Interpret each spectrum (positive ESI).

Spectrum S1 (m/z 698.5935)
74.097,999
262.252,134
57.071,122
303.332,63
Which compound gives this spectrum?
Candidate ion formulas, none certain: C41H80NO7+, score 0.56. If right, neutral C41H79NO7, [M+H]+. Assuming C41H80NO7+: assigned ions: 74.097 C4H12N+, 57.071 C4H9+. RT 12.3 min.

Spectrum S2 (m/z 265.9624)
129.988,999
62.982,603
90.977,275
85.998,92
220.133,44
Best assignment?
Likely inorganic or metal-containing ion. Confidence 0.80. RT 12.3 min.

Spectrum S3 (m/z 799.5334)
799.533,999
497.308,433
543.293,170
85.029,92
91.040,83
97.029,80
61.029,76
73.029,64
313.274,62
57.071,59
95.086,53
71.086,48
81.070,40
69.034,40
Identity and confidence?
Ion C45H76NaO10+, likely [M+Na]+ of C45H76O10; structure open. RT 12.3 min.

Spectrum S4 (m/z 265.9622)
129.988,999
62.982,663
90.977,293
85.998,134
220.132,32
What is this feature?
Likely inorganic or metal-containing ion. Confidence 0.80. RT 12.5 min.

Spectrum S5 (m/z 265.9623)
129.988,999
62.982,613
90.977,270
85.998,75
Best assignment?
Likely inorganic or metal-containing ion. Confidence 0.80. RT 12.6 min.

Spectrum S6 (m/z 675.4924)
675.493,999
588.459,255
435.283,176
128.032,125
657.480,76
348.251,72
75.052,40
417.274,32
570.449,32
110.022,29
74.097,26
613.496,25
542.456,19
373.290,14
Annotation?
Composition C37H68N2NaO7+; not identified further. RT 12.6 min.

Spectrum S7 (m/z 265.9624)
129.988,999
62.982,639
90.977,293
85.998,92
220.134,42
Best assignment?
Likely inorganic or metal-containing ion. Confidence 0.80. RT 12.7 min.

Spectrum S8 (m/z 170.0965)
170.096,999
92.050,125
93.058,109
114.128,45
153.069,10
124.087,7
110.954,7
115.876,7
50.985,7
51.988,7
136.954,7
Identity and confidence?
Composition C12H12N+; not identified further. This scan alone may not settle the call. Confidence 0.98. RT 12.7 min.
Annotated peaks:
  92.050 C6H6N+
  93.058 C6H7N+•
  153.069 C12H9+
  170.096 C12H12N+ (precursor)

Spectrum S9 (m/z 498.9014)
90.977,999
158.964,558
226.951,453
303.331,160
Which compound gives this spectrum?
Probably not a sample metabolite as such: salt cluster ion, C7H3O10F6Na6+. Confidence 0.96. RT 12.7 min.

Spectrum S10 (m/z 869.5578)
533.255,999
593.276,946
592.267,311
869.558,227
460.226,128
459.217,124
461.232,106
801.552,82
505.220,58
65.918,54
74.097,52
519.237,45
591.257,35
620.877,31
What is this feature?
Ion formula probably C55H73N4O5+. RT 12.7 min.

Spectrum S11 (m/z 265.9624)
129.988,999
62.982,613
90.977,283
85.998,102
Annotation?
Likely inorganic or metal-containing ion. Confidence 0.80. RT 12.8 min.

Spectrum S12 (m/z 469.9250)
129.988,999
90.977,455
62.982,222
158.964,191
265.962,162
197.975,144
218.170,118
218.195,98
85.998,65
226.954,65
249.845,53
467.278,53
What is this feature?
Likely inorganic or metal-containing ion. Confidence 0.80. RT 12.8 min.

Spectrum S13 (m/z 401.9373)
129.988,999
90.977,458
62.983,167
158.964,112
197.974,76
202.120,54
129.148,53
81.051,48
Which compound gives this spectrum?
Likely inorganic or metal-containing ion. Confidence 0.80. RT 12.8 min.

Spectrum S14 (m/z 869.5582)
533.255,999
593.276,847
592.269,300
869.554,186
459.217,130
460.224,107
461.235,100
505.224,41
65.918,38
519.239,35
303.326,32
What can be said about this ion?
Ion formula probably C55H73N4O5+. RT 12.8 min.

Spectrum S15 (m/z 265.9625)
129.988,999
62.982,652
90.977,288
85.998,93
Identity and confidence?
Likely inorganic or metal-containing ion. Confidence 0.80. RT 12.9 min.

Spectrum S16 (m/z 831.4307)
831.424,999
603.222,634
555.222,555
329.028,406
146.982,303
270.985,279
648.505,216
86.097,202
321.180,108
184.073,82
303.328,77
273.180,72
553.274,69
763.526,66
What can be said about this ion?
Low-mass fragments fit 86.097 C5H12N+. RT 12.9 min.

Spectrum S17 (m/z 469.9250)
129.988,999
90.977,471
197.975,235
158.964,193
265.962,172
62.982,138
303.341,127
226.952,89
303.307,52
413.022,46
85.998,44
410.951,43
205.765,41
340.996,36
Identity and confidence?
Likely inorganic or metal-containing ion. Confidence 0.80. RT 12.9 min.

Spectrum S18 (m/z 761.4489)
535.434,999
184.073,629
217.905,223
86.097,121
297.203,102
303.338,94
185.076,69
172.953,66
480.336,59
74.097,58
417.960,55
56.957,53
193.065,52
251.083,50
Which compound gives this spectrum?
Low-mass fragments fit 86.097 C5H12N+, 74.097 C4H12N+. RT 12.9 min.

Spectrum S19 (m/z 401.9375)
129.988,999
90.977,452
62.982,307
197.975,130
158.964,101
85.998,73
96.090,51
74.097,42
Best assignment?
Likely inorganic or metal-containing ion. Confidence 0.80. RT 12.9 min.

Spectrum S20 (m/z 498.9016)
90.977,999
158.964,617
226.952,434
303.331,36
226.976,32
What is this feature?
Probably not a sample metabolite as such: salt cluster ion, C7H3O10F6Na6+. Confidence 0.96. RT 12.9 min.

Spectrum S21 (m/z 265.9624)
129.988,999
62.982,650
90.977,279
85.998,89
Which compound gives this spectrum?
Likely inorganic or metal-containing ion. Confidence 0.80. RT 12.9 min.

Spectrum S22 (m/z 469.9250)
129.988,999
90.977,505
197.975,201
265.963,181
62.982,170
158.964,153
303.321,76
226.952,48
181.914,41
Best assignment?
Likely inorganic or metal-containing ion. Confidence 0.80. RT 12.9 min.

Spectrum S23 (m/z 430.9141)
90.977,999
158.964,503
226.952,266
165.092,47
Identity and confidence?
Probably not a sample metabolite as such: salt cluster ion, C6H6O12Na7+. Confidence 0.84. RT 13.0 min.

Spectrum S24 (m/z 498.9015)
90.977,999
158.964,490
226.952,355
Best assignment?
Probably not a sample metabolite as such: salt cluster ion, C7H3O10F6Na6+. Confidence 0.96. RT 13.0 min.

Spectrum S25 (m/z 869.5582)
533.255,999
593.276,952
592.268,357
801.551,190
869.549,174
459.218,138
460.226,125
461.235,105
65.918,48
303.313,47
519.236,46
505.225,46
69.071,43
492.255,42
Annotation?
Ion formula probably C55H73N4O5+. Confidence 0.51. RT 13.0 min.
Structure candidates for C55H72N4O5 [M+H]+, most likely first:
  C=Cc1c(C)c2cc3nc(c4c5[nH]c(cc6nc(cc1[nH]2)C(C)=C6CC)c(C)c5C(=O)C4C(=O)OC)C(CCC(=O)OCC=C(C)CCC=C(C)CCCC(C)CCCC(C)C)C3C (in silico), p=0.13
  none of these, p=0.87
Annotated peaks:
  69.071 C5H9+
  303.313 C16H39N4O+
  459.218 C29H31O5+
  460.226 C27H30N3O4+
  492.255 C33H34NO3+
  505.225 C31H29N4O3+
  533.255 C33H33N4O3+
  592.268 C35H36N4O5+•

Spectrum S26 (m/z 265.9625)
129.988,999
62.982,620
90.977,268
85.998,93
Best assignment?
Likely inorganic or metal-containing ion. Confidence 0.80. RT 13.0 min.

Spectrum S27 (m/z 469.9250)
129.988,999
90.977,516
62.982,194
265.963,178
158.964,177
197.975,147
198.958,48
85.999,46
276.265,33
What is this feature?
Likely inorganic or metal-containing ion. Confidence 0.80. RT 13.0 min.

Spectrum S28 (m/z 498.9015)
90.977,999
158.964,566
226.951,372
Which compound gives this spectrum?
Probably not a sample metabolite as such: salt cluster ion, C7H3O10F6Na6+. Confidence 0.96. RT 13.1 min.

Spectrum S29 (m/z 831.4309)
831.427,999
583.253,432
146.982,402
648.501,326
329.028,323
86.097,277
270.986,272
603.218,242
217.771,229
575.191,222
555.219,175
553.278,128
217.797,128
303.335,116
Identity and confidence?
Low-mass fragments fit 86.097 C5H12N+. Commonly read as 86.097 (leucine or isoleucine immonium), though other structures fit. RT 13.1 min.

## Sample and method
Source: Desmarestia viridis
MS platform: Q Exactive HF
Preparation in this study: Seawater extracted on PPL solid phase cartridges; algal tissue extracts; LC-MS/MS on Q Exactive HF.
Setting: kelp forest site 2
Material: algal tissue extract
Study: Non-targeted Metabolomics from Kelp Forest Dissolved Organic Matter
